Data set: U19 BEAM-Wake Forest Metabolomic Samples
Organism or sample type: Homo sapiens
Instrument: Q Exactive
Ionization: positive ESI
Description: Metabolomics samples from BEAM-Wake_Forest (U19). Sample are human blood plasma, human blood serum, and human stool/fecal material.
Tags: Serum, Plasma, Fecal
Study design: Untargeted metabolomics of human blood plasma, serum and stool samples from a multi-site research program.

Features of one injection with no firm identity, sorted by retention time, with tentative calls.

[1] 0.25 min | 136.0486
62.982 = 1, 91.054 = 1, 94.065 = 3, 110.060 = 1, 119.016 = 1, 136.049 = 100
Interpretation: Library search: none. No formula scored well.

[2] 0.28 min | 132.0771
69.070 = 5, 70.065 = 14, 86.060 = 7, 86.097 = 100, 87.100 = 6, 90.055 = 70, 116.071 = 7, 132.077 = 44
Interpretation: [M+H]+ of C4H9N3O2, probably Creatine, CN(CC(=O)O)C(=N)N.

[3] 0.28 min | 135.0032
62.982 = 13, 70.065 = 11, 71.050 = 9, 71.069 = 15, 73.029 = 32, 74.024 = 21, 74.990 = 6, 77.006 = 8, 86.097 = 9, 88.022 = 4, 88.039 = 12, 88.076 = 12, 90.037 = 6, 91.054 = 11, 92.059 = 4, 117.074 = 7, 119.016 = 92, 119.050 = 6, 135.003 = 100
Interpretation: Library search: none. No formula scored well.

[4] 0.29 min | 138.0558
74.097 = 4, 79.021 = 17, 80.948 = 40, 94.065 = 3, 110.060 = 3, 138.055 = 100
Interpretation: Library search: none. No formula scored well. Small ions: 110.060 C6H8NO+, 94.065 C6H8N+.

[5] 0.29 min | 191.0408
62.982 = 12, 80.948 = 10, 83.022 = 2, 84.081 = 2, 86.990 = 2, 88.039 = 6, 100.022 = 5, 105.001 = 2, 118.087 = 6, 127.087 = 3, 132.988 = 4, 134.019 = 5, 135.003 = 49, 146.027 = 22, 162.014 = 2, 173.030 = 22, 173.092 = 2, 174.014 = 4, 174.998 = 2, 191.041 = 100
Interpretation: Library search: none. No formula scored well. Mass differences fit H2O to 173.030.

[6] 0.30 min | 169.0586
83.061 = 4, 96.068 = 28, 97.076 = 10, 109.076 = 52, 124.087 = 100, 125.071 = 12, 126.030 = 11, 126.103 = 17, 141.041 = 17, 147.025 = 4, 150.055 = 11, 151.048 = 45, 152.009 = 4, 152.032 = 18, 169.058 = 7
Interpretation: Composition C5H10N2NaO3+; not identified further. Some main peaks are unassigned, so the spectrum may be mixed.

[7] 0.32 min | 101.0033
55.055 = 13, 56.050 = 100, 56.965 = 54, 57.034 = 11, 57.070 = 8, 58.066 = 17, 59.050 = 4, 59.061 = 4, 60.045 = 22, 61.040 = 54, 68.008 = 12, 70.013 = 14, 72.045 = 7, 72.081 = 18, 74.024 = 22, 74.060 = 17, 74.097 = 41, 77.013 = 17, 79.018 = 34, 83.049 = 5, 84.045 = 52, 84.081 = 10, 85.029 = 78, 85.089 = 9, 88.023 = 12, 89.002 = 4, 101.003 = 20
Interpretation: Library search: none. No formula scored well.

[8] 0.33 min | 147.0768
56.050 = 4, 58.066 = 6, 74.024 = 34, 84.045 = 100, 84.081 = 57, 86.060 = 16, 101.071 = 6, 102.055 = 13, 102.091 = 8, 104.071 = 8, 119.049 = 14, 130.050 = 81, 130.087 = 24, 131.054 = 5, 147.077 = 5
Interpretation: [M+H]+ of C5H10N2O3, probably Glutamine, NC(=O)CCC(N)C(=O)O. Class: Carboxylic acids and derivatives.
Possible structures for C5H10N2O3 [M+H]+ (probability): Glutamine, NC(=O)CCC(N)C(=O)O (87%) | none of these (13%)

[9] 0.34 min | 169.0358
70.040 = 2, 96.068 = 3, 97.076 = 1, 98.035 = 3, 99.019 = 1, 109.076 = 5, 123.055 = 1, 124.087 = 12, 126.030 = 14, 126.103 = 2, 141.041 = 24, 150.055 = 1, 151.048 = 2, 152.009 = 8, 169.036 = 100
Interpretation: [M+H]+ of C5H4N4O3, probably Uric acid, O=c1[nH]c(=O)c2[nH]c(O)nc2[nH]1. Class: Imidazopyrimidines.
Possible structures for C5H4N4O3 [M+H]+ (probability): Uric acid, O=c1[nH]c(=O)c2[nH]c(O)nc2[nH]1 (86%) | 2,4-dihydro-1H-pyrazolo[4,3-d]pyrimidine-3,5,7-trione, O=c1[nH]c(=O)c2[nH][nH]c(=O)c2[nH]1 (4%) | none of these (10%)

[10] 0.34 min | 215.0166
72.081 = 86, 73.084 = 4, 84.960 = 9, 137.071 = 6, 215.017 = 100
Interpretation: Ion formula probably C6H8NaO7+. A better scan would help confirm this.

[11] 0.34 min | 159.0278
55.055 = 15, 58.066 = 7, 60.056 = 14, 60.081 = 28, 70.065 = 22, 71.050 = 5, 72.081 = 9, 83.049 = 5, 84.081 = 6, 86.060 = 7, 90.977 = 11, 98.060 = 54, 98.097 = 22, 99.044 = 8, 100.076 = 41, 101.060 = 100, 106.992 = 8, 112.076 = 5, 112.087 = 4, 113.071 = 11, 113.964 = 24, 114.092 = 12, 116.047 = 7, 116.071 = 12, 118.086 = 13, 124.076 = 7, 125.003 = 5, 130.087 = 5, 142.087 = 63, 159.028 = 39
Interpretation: Ion formula probably C5H4N4NaO+. Another ion of the same compound would help confirm this. Some main peaks are unassigned, so the spectrum may be mixed.

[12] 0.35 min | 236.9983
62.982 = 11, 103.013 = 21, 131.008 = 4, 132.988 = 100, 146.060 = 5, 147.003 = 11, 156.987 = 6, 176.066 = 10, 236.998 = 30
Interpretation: Reads as inorganic or metal-containing ion. A better scan would help confirm this.

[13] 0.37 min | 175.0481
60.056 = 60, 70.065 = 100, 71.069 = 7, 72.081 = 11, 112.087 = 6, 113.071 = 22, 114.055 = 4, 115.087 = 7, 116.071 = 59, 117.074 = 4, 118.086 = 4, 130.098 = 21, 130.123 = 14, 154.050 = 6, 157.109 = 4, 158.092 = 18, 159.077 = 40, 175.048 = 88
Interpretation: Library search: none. No formula scored well.

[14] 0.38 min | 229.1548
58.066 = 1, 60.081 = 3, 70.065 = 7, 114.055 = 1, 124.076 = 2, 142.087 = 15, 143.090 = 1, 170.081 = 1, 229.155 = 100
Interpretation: [M]+ of C11H21N2O3, probably Tmap, CC(C(=O)N1CCCC1C(=O)[O-])[N+](C)(C)C. Class: Carboxylic acids and derivatives.
Possible structures for C11H20N2O3 [M]+ (probability): Tmap, CC(C(=O)N1CCCC1C(=O)[O-])[N+](C)(C)C (71%) | none of these (29%)

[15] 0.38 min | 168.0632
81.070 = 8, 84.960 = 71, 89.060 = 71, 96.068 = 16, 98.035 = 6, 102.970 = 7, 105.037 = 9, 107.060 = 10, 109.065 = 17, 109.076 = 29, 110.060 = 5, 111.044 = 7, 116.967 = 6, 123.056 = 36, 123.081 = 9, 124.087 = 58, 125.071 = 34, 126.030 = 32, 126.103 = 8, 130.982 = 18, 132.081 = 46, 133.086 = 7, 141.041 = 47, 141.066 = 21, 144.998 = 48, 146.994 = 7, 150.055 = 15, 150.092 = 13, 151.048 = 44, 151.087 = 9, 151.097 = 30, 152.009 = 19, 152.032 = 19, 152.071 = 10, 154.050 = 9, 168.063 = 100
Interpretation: Composition C6H11NNaO3+; not identified further. Another ion of the same compound would help confirm this. Some main peaks are unassigned, so the spectrum may be mixed.

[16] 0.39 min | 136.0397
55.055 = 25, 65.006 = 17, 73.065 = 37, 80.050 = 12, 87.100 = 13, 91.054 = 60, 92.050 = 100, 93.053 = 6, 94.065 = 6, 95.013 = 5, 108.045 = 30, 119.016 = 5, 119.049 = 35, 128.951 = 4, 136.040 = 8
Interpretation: Ion formula probably C7H6NO2+.
